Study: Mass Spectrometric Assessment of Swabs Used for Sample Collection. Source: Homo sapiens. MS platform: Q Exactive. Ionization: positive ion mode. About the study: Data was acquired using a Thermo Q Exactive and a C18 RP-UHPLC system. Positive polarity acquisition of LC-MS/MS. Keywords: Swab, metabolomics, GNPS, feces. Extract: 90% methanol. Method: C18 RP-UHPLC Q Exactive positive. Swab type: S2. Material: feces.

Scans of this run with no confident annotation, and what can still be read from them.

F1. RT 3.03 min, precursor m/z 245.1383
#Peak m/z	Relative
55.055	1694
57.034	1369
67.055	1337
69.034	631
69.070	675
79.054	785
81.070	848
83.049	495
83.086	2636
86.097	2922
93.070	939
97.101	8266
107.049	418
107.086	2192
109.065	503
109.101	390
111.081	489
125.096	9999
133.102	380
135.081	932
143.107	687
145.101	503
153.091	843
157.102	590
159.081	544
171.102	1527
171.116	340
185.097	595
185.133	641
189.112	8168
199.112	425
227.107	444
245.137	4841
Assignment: Neutral losses: C6H10O5 to 83.086. Small ions: 171.102 C9H15O3+, 143.107 C8H15O2+, 125.096 C8H13O+, 109.065 C7H9O+, 107.086 C8H11+, 97.101 C7H13+, 93.070 C7H9+, 86.097 C5H12N+, 83.086 C6H11+, 81.070 C6H9+, 79.054 C6H7+, 69.070 C5H9+, 69.034 C4H5O+, 67.055 C5H7+, 57.034 C3H5O+, 55.055 C4H7+. Commonly read as 86.097 (leucine or isoleucine immonium), though other structures fit. Formula: undetermined. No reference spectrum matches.

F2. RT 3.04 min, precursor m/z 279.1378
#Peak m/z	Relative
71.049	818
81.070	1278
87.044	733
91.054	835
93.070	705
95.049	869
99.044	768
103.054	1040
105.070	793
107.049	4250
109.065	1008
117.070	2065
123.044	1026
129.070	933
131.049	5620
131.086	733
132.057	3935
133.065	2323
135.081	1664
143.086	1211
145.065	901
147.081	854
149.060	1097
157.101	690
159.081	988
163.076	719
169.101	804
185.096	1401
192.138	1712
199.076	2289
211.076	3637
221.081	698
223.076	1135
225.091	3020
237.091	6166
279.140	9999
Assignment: Ion C19H19O2+, likely [M+H]+ of C19H18O2; structure open. Estimated probability 0.79.
Peak formulas, by exact mass: 279.140 C19H19O2+ (precursor) | 237.091 C16H13O2+ | 225.091 C15H13O2+ | 223.076 C15H11O2+ | 211.076 C14H11O2+ | 199.076 C13H11O2+ | 185.096 C13H13O+ | 169.101 C13H13+ | 163.076 C10H11O2+ | 159.081 C11H11O+ | 157.101 C12H13+ | 149.060 C9H9O2+ | 147.081 C10H11O+ | 145.065 C10H9O+ | 143.086 C11H11+ | 135.081 C9H11O+ | 133.065 C9H9O+ | 132.057 C9H8O+• | 131.086 C10H11+ | 131.049 C9H7O+ | 129.070 C10H9+ | 123.044 C7H7O2+ | 117.070 C9H9+ | 109.065 C7H9O+ | 107.049 C7H7O+ | 105.070 C8H9+ | 103.054 C8H7+ | 99.044 C5H7O2+ | 95.049 C6H7O+ | 93.070 C7H9+ | 91.054 C7H7+ | 87.044 C4H7O2+ | 81.070 C6H9+ | 71.049 C4H7O+
Possible structures (probability): Oc1ccc2cc1Oc1ccc(cc1)CCC=CC=CC2 as [M+H]+ (26%) | Oc1ccc2cc1Oc1ccc(cc1)CCC=CC(O)CC2 as [M+H-H2O]+ (4%) | not listed (70%)

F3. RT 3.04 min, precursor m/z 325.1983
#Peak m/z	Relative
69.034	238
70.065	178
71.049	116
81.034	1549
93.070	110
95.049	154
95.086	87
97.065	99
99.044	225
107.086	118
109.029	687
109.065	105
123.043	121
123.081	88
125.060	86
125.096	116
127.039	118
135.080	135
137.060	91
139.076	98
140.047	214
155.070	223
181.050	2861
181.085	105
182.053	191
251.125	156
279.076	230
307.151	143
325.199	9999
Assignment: Small ions: 109.029 C6H5O2+, 99.044 C5H7O2+, 95.049 C6H7O+, 81.034 C5H5O+, 70.065 C4H8N+, 69.034 C4H5O+. Formula: undetermined. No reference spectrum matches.

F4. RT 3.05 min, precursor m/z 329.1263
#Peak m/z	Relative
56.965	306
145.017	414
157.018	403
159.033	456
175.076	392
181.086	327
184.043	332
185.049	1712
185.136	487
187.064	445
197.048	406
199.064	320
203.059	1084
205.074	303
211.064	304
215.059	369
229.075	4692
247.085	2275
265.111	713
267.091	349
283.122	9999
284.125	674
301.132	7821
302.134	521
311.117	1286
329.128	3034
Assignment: Reads as metal adduct ion. Estimated probability 0.79.

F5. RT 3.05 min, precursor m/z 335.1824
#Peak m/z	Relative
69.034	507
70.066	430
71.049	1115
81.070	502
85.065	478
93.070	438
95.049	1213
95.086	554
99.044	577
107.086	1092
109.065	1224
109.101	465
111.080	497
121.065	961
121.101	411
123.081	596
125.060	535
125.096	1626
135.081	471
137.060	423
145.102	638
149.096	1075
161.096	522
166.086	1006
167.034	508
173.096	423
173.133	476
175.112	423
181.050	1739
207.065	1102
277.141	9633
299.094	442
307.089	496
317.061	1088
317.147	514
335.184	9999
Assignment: Tentatively Arteether, CCOC1OC2OC3(C)CCC4C(C)CCC(C1C)C24OO3 (C17H28O5, [M+Na]+). This scan alone may not settle the call. Estimated probability 0.53.
Peak formulas, by exact mass: 335.184 C17H28NaO5+ (precursor) | 277.141 C14H22NaO4+ | 181.050 C9H9O4+ | 175.112 C12H15O+ | 173.133 C13H17+ | 173.096 C12H13O+ | 167.034 C8H7O4+ | 161.096 C11H13O+ | 149.096 C10H13O+ | 145.102 C11H13+ | 137.060 C8H9O2+ | 135.081 C9H11O+ | 125.096 C8H13O+ | 125.060 C7H9O2+ | 123.081 C8H11O+ | 121.101 C9H13+ | 121.065 C8H9O+ | 111.080 C7H11O+ | 109.101 C8H13+ | 109.065 C7H9O+ | 107.086 C8H11+ | 99.044 C5H7O2+ | 95.086 C7H11+ | 95.049 C6H7O+ | 93.070 C7H9+ | 85.065 C5H9O+ | 81.070 C6H9+ | 71.049 C4H7O+ | 69.034 C4H5O+
Possible structures for C17H28O5 [M+Na]+ (probability): Arteether, CCOC1OC2OC3(C)CCC4C(C)CCC(C1C)C24OO3 (53%) | not listed (47%)

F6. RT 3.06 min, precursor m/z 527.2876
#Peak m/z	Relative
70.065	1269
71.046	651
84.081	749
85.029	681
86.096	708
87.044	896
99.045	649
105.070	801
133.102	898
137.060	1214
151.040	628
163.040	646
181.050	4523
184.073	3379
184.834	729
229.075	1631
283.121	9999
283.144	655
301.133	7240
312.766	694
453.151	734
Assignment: Small ions: 133.102 C10H13+, 105.070 C8H9+, 99.045 C5H7O2+, 87.044 C4H7O2+, 86.096 C5H12N+, 85.029 C4H5O2+, 84.081 C5H10N+, 70.065 C4H8N+. Formula: undetermined. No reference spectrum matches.

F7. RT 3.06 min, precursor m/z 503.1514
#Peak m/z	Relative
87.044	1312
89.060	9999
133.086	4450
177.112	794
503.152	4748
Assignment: Small ions: 133.086 C6H13O3+, 89.060 C4H9O2+, 87.044 C4H7O2+. Commonly read as 133.086 (polyethylene glycol unit), 89.060 (polyethylene glycol unit), though other structures fit. Ranked ion formulas (unconfirmed): C20H27N2O13+ (score 0.48, explains 89%); C23H28NaO11+ (score 0.29, explains 85%). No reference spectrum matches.

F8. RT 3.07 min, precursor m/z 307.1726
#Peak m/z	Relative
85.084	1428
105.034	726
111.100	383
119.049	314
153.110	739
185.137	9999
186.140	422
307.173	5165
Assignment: Ranked ion formulas (unconfirmed): C18H27O2S+ (score 0.53, explains 66%). If C18H27O2S+: peaks explained: 185.137 C11H21S+, 105.034 C7H5O+. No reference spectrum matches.

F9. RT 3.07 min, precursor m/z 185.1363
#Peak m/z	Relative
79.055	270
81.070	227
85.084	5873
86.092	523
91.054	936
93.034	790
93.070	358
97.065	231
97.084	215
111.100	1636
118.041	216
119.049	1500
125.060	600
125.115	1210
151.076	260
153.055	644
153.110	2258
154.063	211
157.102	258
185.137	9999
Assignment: Neutral losses: CH4O to 153.110, C2H4O2 to 125.115. Formula: undetermined. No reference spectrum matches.

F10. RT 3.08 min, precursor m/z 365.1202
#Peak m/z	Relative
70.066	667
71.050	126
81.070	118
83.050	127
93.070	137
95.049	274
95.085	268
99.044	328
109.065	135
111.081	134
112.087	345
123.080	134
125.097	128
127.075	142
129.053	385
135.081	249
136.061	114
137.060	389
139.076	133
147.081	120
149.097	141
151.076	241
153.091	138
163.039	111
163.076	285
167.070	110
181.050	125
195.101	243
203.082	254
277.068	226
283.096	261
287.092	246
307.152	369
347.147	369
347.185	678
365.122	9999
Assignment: Small ions: 149.097 C10H13O+, 139.076 C8H11O2+, 135.081 C9H11O+, 127.075 C7H11O2+, 125.097 C8H13O+, 112.087 C5H10N3+, 111.081 C7H11O+, 109.065 C7H9O+, 99.044 C5H7O2+, 95.085 C7H11+, 95.049 C6H7O+, 93.070 C7H9+, 83.050 C5H7O+, 81.070 C6H9+, 71.050 C4H7O+, 70.066 C4H8N+. Commonly read as 70.066 (proline immonium), though other structures fit. Formula: undetermined. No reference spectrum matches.

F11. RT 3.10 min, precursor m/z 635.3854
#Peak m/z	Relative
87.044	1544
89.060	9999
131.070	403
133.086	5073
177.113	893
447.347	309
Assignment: Likely HO-PEG14-OH, OCCOCCOCCOCCOCCOCCOCCOCCOCCOCCOCCOCCOCCOCCO or a close isomer (C28H58O15, [M+H]+). Estimated probability 0.81.
Peak formulas, by exact mass: 177.113 C8H17O4+ | 133.086 C6H13O3+ | 131.070 C6H11O3+ | 89.060 C4H9O2+ | 87.044 C4H7O2+
Possible structures for C28H58O15 [M+H]+ (probability): HO-PEG14-OH, OCCOCCOCCOCCOCCOCCOCCOCCOCCOCCOCCOCCOCCOCCO (42%) | not listed (58%)

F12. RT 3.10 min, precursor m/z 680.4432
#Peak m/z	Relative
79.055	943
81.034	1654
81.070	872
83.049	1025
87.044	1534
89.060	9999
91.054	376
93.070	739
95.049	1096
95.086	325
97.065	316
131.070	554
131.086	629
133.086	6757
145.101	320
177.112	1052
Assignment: [M+NH4]+ of C30H62O15; a weak lead is OCCOCCOCCOCCOCCOCCOCCCCOCCOCCOCCOCCOCCOCCOCCO or something close to it. This scan alone may not settle the call. Estimated probability 0.51.
Peak formulas, by exact mass: 177.112 C8H17O4+ | 133.086 C6H13O3+ | 131.086 C10H11+ | 131.070 C6H11O3+ | 95.049 C6H7O+ | 93.070 C7H9+ | 89.060 C4H9O2+ | 87.044 C4H7O2+ | 83.049 C5H7O+ | 81.070 C6H9+ | 81.034 C5H5O+ | 79.055 C6H7+
Possible structures for C30H62O15 [M+NH4]+ (probability): CCOCCOCCOCCOCCOCCOCCOCCOCCOCCOCCOCCOCCOCCOCCO (30%) | OCCOCCOCCOCCOCCOCCOCCCCOCCOCCOCCOCCOCCOCCOCCO (13%) | not listed (57%)

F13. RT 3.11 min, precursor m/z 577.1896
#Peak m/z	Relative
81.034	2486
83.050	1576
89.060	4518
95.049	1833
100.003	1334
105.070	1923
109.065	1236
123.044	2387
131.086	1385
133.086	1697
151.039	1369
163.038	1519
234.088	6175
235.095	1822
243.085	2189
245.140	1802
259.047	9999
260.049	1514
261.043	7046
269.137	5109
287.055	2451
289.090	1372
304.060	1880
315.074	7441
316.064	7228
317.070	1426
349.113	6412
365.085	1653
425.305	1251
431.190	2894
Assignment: Tentative composition C26H34NaO13+. Estimated probability 0.59.
Peak formulas, by exact mass: 365.085 C15H18NaO9+ | 349.113 C14H21O10+ | 289.090 C10H18NaO8+ | 287.055 C15H11O6+ | 269.137 C12H22NaO5+ | 245.140 C12H21O5+ | 243.085 C9H16NaO6+ | 235.095 C11H16NaO4+ | 234.088 C11H15NaO4+• | 163.038 C9H7O3+ | 151.039 C8H7O3+ | 133.086 C6H13O3+ | 131.086 C10H11+ | 123.044 C7H7O2+ | 109.065 C7H9O+ | 105.070 C8H9+ | 95.049 C6H7O+ | 89.060 C4H9O2+ | 83.050 C5H7O+ | 81.034 C5H5O+

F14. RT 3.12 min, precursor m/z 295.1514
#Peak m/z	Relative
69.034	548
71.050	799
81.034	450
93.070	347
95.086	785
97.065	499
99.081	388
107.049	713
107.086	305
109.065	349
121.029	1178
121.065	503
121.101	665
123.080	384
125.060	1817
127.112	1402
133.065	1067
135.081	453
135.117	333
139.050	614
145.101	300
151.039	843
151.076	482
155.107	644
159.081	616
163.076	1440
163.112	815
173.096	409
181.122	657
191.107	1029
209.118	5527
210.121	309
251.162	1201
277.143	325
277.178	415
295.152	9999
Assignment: Ion C14H24NaO5+, likely [M+Na]+ of C14H24O5; structure open. Estimated probability 0.80.
Peak formulas, by exact mass: 295.152 C14H24NaO5+ (precursor) | 277.143 C14H22NaO4+ | 251.162 C13H24NaO3+ | 209.118 C12H17O3+ | 191.107 C12H15O2+ | 181.122 C11H17O2+ | 173.096 C12H13O+ | 163.112 C11H15O+ | 159.081 C11H11O+ | 155.107 C9H15O2+ | 151.076 C9H11O2+ | 151.039 C8H7O3+ | 145.101 C11H13+ | 135.117 C10H15+ | 135.081 C9H11O+ | 133.065 C9H9O+ | 127.112 C8H15O+ | 125.060 C7H9O2+ | 123.080 C8H11O+ | 121.101 C9H13+ | 121.065 C8H9O+ | 121.029 C7H5O2+ | 109.065 C7H9O+ | 107.086 C8H11+ | 107.049 C7H7O+ | 99.081 C6H11O+ | 97.065 C6H9O+ | 95.086 C7H11+ | 93.070 C7H9+ | 81.034 C5H5O+ | 71.050 C4H7O+ | 69.034 C4H5O+

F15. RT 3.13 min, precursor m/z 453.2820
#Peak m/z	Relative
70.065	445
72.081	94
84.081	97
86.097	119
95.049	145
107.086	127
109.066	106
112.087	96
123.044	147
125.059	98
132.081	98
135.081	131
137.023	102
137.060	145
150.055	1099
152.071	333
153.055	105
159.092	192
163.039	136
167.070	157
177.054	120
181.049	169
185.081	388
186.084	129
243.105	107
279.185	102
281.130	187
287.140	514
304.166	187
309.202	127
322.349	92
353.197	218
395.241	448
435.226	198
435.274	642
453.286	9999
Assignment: Small ions: 159.092 C10H11N2+, 153.055 C8H9O3+, 135.081 C9H11O+, 132.081 C9H10N+, 123.044 C7H7O2+, 112.087 C5H10N3+, 109.066 C7H9O+, 107.086 C8H11+, 95.049 C6H7O+, 86.097 C5H12N+, 84.081 C5H10N+, 72.081 C4H10N+, 70.065 C4H8N+. Commonly read as 159.092 (tryptophan immonium), 70.065 (proline immonium), though other structures fit. Formula: undetermined. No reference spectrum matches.
